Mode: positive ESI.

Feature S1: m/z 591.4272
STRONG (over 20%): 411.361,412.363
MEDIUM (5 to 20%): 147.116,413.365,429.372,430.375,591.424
Tentatively CCC(CCC(C)C1CCC2C3C(=O)C=C4CC(OC5OC(CO)C(O)C(O)C5O)CCC4(C)C3CCC12C)C(C)C or a related isomer (C35H58O7, [M+H]+). Class: Steroids and steroid derivatives. Estimated probability 0.58. Elutes at 7.3 min.
Annotated peaks: 147.116 C11H15+; 411.361 C29H47O+; 429.372 C29H49O2+; 591.424 C35H59O7+ precursor
Possible structures for C35H58O7 [M+H]+ (probability): CCC(CCC(C)C1CCC2C3C(=O)C=C4CC(OC5OC(CO)C(O)C(O)C5O)CCC4(C)C3CCC12C)C(C)C: 58%; not listed: 42%

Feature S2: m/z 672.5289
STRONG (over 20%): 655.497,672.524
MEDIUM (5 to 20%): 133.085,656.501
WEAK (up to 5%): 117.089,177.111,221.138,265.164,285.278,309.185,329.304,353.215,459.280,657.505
Tentatively CCCCCCCCCCCCCCOCCOCCOCCOCCOCCOCCOCCOCCOCCOCCO or a related isomer (C34H70O11, [M+NH4]+). Class: Organooxygen compounds. Estimated probability 0.53. Elutes at 7.3 min.
Annotated peaks: 117.089 C6H13O2+; 133.085 C6H13O3+; 177.111 C8H17O4+; 221.138 C10H21O5+; 265.164 C12H25O6+; 285.278 C18H37O2+; 329.304 C20H41O3+; 353.215 C16H33O8+; 459.280 C20H43O11+; 655.497 C34H71O11+ loss of NH3; 672.524 C34H74NO11+ precursor
Possible structures for C34H70O11 [M+NH4]+ (probability): CCCCCCCCCCCCCCOCCOCCOCCOCCOCCOCCOCCOCCOCCOCCO: 53%; not listed: 47%

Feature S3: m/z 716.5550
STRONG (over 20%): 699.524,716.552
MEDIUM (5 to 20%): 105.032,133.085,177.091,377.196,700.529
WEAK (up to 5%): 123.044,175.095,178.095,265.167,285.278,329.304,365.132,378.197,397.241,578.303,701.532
Likely formula C36H74O12 ([M+NH4]+, ion C36H78NO12+). Estimated probability 0.76. Elutes at 7.3 min.
Annotated peaks: 105.032 C7H5O+; 123.044 C7H7O2+; 133.085 C6H13O3+; 175.095 C8H15O4+; 177.091 C11H13O2+; 285.278 C18H37O2+; 329.304 C20H41O3+; 699.524 C36H75O12+ loss of NH3; 716.552 C36H78NO12+ precursor
Possible structures for C36H74O12 [M+NH4]+ (probability): CCCCCCCCCCCCCCOCCOCCOCCOCCOCCOCCOCCOCCOCCOCCOCCO: 37%; not listed: 63%

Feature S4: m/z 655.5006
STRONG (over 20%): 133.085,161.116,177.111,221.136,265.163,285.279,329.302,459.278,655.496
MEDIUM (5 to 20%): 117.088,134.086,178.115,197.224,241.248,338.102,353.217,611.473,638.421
Likely formula C34H70O11 ([M+H]+, ion C34H71O11+). Estimated probability 0.74. Elutes at 7.3 min.
Annotated peaks: 133.085 C6H13O3+; 161.116 C8H17O3+; 177.111 C8H17O4+; 197.224 C14H29+; 221.136 C10H21O5+; 265.163 C12H25O6+; 285.279 C18H37O2+; 329.302 C20H41O3+; 353.217 C16H33O8+; 459.278 C20H43O11+; 611.473 C32H67O10+ loss of C2H4O; 655.496 C34H71O11+ precursor
Possible structures for C34H70O11 [M+H]+ (probability): CCCCCCCCCCCCCCOCCOCCOCCOCCOCCOCCOCCOCCOCCOCCO: 38%; not listed: 62%

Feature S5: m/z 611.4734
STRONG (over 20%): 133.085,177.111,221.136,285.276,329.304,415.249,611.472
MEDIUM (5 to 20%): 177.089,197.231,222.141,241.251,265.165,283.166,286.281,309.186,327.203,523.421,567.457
Likely formula C32H66O10 ([M+H]+, ion C32H67O10+). Class: Organooxygen compounds. Estimated probability 0.74. Elutes at 7.3 min.
Annotated peaks: 133.085 C6H13O3+; 177.089 C11H13O2+; 177.111 C8H17O4+; 221.136 C10H21O5+; 241.251 C16H33O+; 265.165 C12H25O6+; 283.166 C19H23O2+; 285.276 C18H37O2+; 327.203 C14H31O8+; 329.304 C20H41O3+; 415.249 C18H39O10+; 523.421 C28H59O8+ loss of C4H8O2; 611.472 C32H67O10+ precursor
Possible structures for C32H66O10 [M+H]+ (probability): CCCCCCCCCCCCCCOCCOCCOCCOCCOCCOCCOCCOCCOCCO: 38%; CCCCCCCCCCCCOCCCCOCCOCCOCCOCCOCCOCCOCCOCCO: 8%; CC(C)(C)OCCCCCCCCCCCCOCCOCCOCCOCCOCCOCCOCCOCCO: 7%; CCCCCCCCCCCCOCCC(C)OCCOCCOCCOCCOCCOCCOCCOCCO: 3%; not listed: 44%

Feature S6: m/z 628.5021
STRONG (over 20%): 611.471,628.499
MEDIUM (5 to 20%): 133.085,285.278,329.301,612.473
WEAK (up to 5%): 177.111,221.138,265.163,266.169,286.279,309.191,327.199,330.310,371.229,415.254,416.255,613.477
Tentatively CCCCCCCCCCCCCCOCCOCCOCCOCCOCCOCCOCCOCCOCCO or a related isomer (C32H66O10, [M+NH4]+). Class: Organooxygen compounds. Estimated probability 0.52. Elutes at 7.3 min.
Annotated peaks: 133.085 C6H13O3+; 177.111 C8H17O4+; 221.138 C10H21O5+; 265.163 C12H25O6+; 285.278 C18H37O2+; 309.191 C14H29O7+; 327.199 C14H31O8+; 329.301 C20H41O3+; 371.229 C16H35O9+; 415.254 C18H39O10+; 611.471 C32H67O10+ loss of NH3; 628.499 C32H70NO10+ precursor
Possible structures for C32H66O10 [M+NH4]+ (probability): CCCCCCCCCCCCCCOCCOCCOCCOCCOCCOCCOCCOCCOCCO: 52%; not listed: 48%

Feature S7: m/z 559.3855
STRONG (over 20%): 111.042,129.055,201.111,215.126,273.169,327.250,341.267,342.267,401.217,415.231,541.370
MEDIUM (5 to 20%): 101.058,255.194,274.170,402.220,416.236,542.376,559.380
Likely formula C30H54O9 ([M+H]+, ion C30H55O9+). Estimated probability 0.77. Elutes at 7.3 min.
Annotated peaks: 101.058 C5H9O2+; 111.042 C6H7O2+; 129.055 C6H9O3+; 201.111 C10H17O4+; 215.126 C11H19O4+; 255.194 C15H27O3+; 273.169 C14H25O5+; 327.250 C19H35O4+; 341.267 C20H37O4+; 401.217 C20H33O8+; 415.231 C21H35O8+; 541.370 C30H53O8+ loss of H2O; 559.380 C30H55O9+ precursor

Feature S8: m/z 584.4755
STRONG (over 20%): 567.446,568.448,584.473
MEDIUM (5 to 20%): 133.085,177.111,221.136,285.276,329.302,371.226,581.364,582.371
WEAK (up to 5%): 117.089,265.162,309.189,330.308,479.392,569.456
Tentatively CCCCCCCCCCCCCCOCCOCCOCCOCCOCCOCCOCCOCCO or a related isomer (C30H62O9, [M+NH4]+). Class: Organooxygen compounds. Estimated probability 0.70. Elutes at 7.3 min.
Annotated peaks: 117.089 C6H13O2+; 133.085 C6H13O3+; 177.111 C8H17O4+; 221.136 C10H21O5+; 265.162 C12H25O6+; 285.276 C18H37O2+; 309.189 C14H29O7+; 371.226 C16H35O9+; 479.392 C26H55O7+; 567.446 C30H63O9+ loss of NH3; 584.473 C30H66NO9+ precursor
Possible structures for C30H62O9 [M+NH4]+ (probability): CCCCCCCCCCCCCCOCCOCCOCCOCCOCCOCCOCCOCCO: 70%; not listed: 30%

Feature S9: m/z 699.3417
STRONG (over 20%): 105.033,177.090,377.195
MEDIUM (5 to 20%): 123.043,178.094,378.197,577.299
Best ion formula, uncertain: C38H51O12+. This ion alone may not settle the call. Estimated probability 0.57. Elutes at 7.3 min.
Annotated peaks: 105.033 C7H5O+; 123.043 C7H7O2+; 177.090 C11H13O2+; 377.195 C21H29O6+; 577.299 C31H45O10+

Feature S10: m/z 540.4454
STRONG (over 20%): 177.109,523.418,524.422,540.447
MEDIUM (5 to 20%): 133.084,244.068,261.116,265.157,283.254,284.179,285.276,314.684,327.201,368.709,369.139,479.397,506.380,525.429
Tentatively CCCCCCCCCCCCCCOCCOCCOCCOCCOCCOCCOCCO or a related isomer (C28H58O8, [M+NH4]+). This scan alone may not settle the call. Estimated probability 0.60. Elutes at 7.4 min.
Annotated peaks: 285.276 C18H37O2+; 327.201 C14H31O8+; 479.397 C26H55O7+ loss of C2H7NO; 523.418 C28H59O8+ loss of NH3; 540.447 C28H62NO8+ precursor
Possible structures for C28H58O8 [M+NH4]+ (probability): CCCCCCCCCCCCCCOCCOCCOCCOCCOCCOCCOCCO: 60%; not listed: 40%

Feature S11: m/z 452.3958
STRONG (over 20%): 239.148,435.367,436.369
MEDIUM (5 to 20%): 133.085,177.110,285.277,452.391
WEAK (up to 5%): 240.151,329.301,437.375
Tentatively CCCCCCCCCCCCCCOCCOCCOCCOCCOCCO or a related isomer (C24H50O6, [M+NH4]+). Estimated probability 0.52. Elutes at 7.4 min.
Annotated peaks: 239.148 C10H23O6+; 435.367 C24H51O6+ loss of NH3; 452.391 C24H54NO6+ precursor
Possible structures for C24H50O6 [M+NH4]+ (probability): CCCCCCCCCCCCCCOCCOCCOCCOCCOCCO: 52%; not listed: 48%

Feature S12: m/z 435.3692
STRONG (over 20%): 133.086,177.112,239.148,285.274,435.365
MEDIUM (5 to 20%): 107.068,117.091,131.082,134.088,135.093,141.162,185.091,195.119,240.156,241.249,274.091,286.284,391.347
Best ion formula, uncertain: C24H51O6+. This scan alone may not settle the call. Estimated probability 0.82. Elutes at 7.4 min.
Annotated peaks: 107.068 C4H11O3+; 117.091 C6H13O2+; 141.162 C10H21+; 239.148 C10H23O6+; 241.249 C16H33O+; 285.274 C18H37O2+; 435.365 C24H51O6+ precursor
Possible structures for C24H50O6 [M+H]+ (probability): CCCCCCCCCCCCCCOCCOCCOCCOCCOCCO: 35%; not listed: 65%

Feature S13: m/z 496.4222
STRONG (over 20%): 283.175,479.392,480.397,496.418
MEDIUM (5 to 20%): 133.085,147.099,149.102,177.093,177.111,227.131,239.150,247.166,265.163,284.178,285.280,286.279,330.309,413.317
Tentatively 3,6,9,12,15,18-Hexaoxadotriacontan-1-ol, CCCCCCCCCCCCCCOCCOCCOCCOCCOCCOCCO or a related isomer (C26H54O7, [M+NH4]+). Class: Organooxygen compounds. This scan alone may not settle the call. Estimated probability 0.61. Elutes at 7.4 min.
Annotated peaks: 147.099 C7H15O3+; 247.166 C16H23O2+; 265.163 C12H25O6+; 283.175 C12H27O7+; 479.392 C26H55O7+ loss of NH3; 496.418 C26H58NO7+ precursor
Possible structures for C26H54O7 [M+NH4]+ (probability): 3,6,9,12,15,18-Hexaoxadotriacontan-1-ol, CCCCCCCCCCCCCCOCCOCCOCCOCCOCCOCCO: 61%; not listed: 39%

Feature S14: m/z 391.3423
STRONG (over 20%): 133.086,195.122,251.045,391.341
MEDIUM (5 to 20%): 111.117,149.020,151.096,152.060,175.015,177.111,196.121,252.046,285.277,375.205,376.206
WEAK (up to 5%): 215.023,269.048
Likely formula C22H46O5 ([M+H]+, ion C22H47O5+). Some main peaks are unassigned, so the spectrum may be mixed. Elutes at 7.4 min.

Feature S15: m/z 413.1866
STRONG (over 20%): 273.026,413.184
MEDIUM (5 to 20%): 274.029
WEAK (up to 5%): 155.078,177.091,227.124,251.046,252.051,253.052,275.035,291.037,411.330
Tentatively Isodecyl diphenyl phosphate, CC(C)CCCCCCCOP(=O)(Oc1ccccc1)Oc1ccccc1 (C22H31O4P, [M+Na]+). Class: Organic phosphoric acids and derivatives. Estimated probability 0.53. Elutes at 7.4 min.
Annotated peaks: 251.046 C12H12O4P+; 273.026 C12H11NaO4P+; 413.184 C22H31NaO4P+ precursor
Possible structures for C22H31O4P [M+Na]+ (probability): Isodecyl diphenyl phosphate, CC(C)CCCCCCCOP(=O)(Oc1ccccc1)Oc1ccccc1: 53%; decyl diphenyl phosphate, CCCCCCCCCCOP(=O)(Oc1ccccc1)Oc1ccccc1: 10%; 3,7-dimethyloctyl diphenyl phosphate, CC(C)CCCC(C)CCOP(=O)(Oc1ccccc1)Oc1ccccc1: 3%; not listed: 34%

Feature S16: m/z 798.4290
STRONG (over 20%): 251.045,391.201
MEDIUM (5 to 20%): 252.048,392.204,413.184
Best ion formula, uncertain: C44H66NO8P2+. This ion alone may not settle the call. Estimated probability 0.52. Elutes at 7.5 min.

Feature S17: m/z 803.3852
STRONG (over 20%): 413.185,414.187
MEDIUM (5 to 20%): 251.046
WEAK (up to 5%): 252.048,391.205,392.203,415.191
Best ion formula, uncertain: C44H62NaO8P2+. Estimated probability 0.65. Elutes at 7.5 min.

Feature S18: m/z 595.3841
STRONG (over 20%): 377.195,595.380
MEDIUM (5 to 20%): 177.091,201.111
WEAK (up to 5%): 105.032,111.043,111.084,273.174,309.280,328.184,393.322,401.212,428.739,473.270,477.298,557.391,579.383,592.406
Best ion formula, uncertain: C31H56NaO9+. This ion alone may not settle the call. Estimated probability 0.78. Elutes at 7.5 min.
Annotated peaks: 111.043 C6H7O2+; 177.091 C11H13O2+; 201.111 C10H17O4+; 309.280 C20H37O2+; 377.195 C19H30NaO6+; 393.322 C21H45O6+; 595.380 C31H56NaO9+ precursor

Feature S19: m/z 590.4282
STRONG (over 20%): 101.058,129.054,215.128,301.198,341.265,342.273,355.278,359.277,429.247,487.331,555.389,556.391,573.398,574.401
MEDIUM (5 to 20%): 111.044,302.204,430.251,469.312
Likely formula C31H56O9 ([M+NH4]+, ion C31H60NO9+). Estimated probability 0.81. Elutes at 7.6 min.
Annotated peaks: 101.058 C5H9O2+; 111.044 C6H7O2+; 129.054 C6H9O3+; 215.128 C11H19O4+; 301.198 C16H29O5+; 341.265 C20H37O4+; 355.278 C21H39O4+; 359.277 C20H39O5+; 555.389 C31H55O8+ loss of H2O + NH3; 573.398 C31H57O9+ loss of NH3

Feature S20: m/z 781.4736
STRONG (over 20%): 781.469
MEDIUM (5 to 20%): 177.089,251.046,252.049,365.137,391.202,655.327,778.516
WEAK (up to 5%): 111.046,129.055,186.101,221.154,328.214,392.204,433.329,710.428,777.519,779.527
Best ion formula, uncertain: C40H70NaO13+. This ion alone may not settle the call. Estimated probability 0.56. Elutes at 7.6 min.
Annotated peaks: 129.055 C6H9O3+; 221.154 C14H21O2+; 655.327 C31H52NaO13+; 781.469 C40H70NaO13+ precursor

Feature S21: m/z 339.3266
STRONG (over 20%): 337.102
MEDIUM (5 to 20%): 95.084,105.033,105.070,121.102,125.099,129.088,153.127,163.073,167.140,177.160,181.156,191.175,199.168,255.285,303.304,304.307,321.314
Best ion formula, uncertain: C22H43O2+. Elutes at 7.6 min.

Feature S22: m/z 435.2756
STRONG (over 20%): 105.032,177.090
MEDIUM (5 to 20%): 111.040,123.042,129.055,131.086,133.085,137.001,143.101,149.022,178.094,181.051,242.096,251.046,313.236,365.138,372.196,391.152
Best ion formula, uncertain: C25H39O6+. This ion alone may not settle the call. Estimated probability 0.87. Elutes at 7.6 min.
Annotated peaks: 105.032 C7H5O+; 123.042 C7H7O2+; 129.055 C6H9O3+; 131.086 C10H11+; 149.022 C8H5O3+; 177.090 C11H13O2+; 313.236 C18H33O4+

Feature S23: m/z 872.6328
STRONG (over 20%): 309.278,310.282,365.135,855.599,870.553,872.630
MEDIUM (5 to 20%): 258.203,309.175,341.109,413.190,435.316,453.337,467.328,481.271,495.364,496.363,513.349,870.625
Likely formula C44H86O15 ([M+NH4]+, ion C44H90NO15+). This scan alone may not settle the call. Estimated probability 0.74. Elutes at 7.6 min.
Annotated peaks: 258.203 C14H28NO3+; 309.278 C20H37O2+; 467.328 C34H43O+; 855.599 C44H87O15+ loss of NH3; 872.630 C44H90NO15+ precursor
Possible structures for C44H86O15 [M+NH4]+ (probability): CCCCCCCCC=CCCCCCCCC(=O)OCCOCCOCCOCCOCCOCCOCCOCCOCCOCCOCCOCCOCCO (in silico): 14%; not listed: 86%

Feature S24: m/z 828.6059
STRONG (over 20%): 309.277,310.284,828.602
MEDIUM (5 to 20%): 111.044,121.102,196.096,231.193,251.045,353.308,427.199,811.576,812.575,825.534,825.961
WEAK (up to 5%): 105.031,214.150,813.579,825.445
Tentatively CCCCCCCCC=CCCCCCCCC(=O)OCCOCCOCCOCCOCCOCCOCCOCCOCCOCCOCCOCCO or a related isomer (C42H82O14, [M+NH4]+). This scan alone may not settle the call. Estimated probability 0.52. Elutes at 7.6 min.
Annotated peaks: 111.044 C6H7O2+; 121.102 C9H13+; 196.096 C10H14NO3+; 231.193 C13H27O3+; 309.277 C20H37O2+; 811.576 C42H83O14+ loss of NH3; 812.575 C41H82NO14+ loss of CH4; 828.602 C42H86NO14+ precursor
Possible structures for C42H82O14 [M+NH4]+ (probability): CCCCCCCCC=CCCCCCCCC(=O)OCCOCCOCCOCCOCCOCCOCCOCCOCCOCCOCCOCCO: 52%; CCCCCCCCC=CCCCCCCCC(=O)C(O)COCCOCCOCCOCCOCCOCCOCCOCCOCCOCCOCCO: 4%; not listed: 44%

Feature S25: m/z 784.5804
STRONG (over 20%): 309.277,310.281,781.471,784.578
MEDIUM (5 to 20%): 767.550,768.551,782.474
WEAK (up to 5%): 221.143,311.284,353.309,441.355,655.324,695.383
Likely formula C40H78O13 ([M+NH4]+, ion C40H82NO13+). This scan alone may not settle the call. Estimated probability 0.74. Elutes at 7.6 min.
Annotated peaks: 309.277 C20H37O2+; 767.550 C40H79O13+ loss of NH3; 784.578 C40H82NO13+ precursor
Possible structures for C40H78O13 [M+NH4]+ (probability): CCCCCCCCC=CCCCCCCCC(=O)OCCOCCOCCOCCOCCOCCOCCOCCOCCOCCOCCO (in silico): 15%; not listed: 85%

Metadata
Organism: Homo sapiens
Mass spectrometer: maXis
Sample: material: skin swab
Title: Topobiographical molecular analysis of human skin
